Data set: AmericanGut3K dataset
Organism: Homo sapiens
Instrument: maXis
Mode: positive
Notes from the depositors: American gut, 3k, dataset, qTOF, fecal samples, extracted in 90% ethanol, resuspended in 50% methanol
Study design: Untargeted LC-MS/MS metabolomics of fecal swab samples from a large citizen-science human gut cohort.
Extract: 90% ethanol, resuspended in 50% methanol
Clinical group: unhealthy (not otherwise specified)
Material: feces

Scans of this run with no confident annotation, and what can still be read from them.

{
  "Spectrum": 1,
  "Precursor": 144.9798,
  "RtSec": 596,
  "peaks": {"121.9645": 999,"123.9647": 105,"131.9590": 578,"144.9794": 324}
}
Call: Likely inorganic or metal-containing ion. Estimated probability 0.80.

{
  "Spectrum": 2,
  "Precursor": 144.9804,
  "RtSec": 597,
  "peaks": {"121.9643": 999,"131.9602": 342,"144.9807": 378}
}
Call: Likely inorganic or metal-containing ion. Estimated probability 0.80.

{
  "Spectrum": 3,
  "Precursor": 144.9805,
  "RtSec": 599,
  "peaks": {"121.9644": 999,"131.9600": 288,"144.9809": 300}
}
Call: Likely inorganic or metal-containing ion. Estimated probability 0.80.

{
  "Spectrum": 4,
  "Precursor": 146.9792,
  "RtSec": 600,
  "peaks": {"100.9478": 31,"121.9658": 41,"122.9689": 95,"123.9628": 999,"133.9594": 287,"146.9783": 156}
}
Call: Likely inorganic or metal-containing ion. Estimated probability 0.80.

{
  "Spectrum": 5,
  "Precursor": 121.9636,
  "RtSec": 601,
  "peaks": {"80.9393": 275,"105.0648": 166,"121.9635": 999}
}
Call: Likely inorganic or metal-containing ion. This scan alone may not settle the call. Estimated probability 0.66.

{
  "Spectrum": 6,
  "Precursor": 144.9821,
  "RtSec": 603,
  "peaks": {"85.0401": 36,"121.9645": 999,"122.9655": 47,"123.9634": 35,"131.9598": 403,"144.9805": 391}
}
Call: Likely inorganic or metal-containing ion. Estimated probability 0.80.

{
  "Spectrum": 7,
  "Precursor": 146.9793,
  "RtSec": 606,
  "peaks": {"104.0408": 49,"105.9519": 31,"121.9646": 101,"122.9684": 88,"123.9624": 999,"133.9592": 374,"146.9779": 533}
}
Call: Likely inorganic or metal-containing ion. Estimated probability 0.80.

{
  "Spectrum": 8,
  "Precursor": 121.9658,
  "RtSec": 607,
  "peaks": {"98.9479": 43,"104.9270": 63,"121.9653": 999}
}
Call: Likely inorganic or metal-containing ion. This scan alone may not settle the call. Estimated probability 0.71.

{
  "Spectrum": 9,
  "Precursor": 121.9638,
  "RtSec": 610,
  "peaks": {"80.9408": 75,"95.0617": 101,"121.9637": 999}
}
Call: Likely inorganic or metal-containing ion. This scan alone may not settle the call. Estimated probability 0.60.

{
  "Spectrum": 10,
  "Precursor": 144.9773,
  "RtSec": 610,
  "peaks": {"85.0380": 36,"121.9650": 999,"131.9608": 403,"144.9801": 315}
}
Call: Likely inorganic or metal-containing ion. Estimated probability 0.80.

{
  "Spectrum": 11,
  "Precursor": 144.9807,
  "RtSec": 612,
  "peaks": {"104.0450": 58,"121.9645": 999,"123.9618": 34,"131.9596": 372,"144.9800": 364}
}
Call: Likely inorganic or metal-containing ion. Estimated probability 0.80.

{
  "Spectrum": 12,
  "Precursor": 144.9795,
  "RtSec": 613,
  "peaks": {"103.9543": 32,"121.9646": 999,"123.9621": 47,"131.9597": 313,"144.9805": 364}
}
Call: Likely inorganic or metal-containing ion. Estimated probability 0.80.

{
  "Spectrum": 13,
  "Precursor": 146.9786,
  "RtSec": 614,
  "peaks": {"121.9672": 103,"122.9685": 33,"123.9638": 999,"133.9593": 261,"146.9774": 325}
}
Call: Likely inorganic or metal-containing ion. Estimated probability 0.80.

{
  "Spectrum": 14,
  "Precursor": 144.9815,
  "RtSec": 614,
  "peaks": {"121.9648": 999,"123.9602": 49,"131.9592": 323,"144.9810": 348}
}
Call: Likely inorganic or metal-containing ion. Estimated probability 0.80.

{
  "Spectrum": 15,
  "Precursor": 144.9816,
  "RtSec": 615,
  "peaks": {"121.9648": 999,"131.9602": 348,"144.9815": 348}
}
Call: Likely inorganic or metal-containing ion. Estimated probability 0.80.
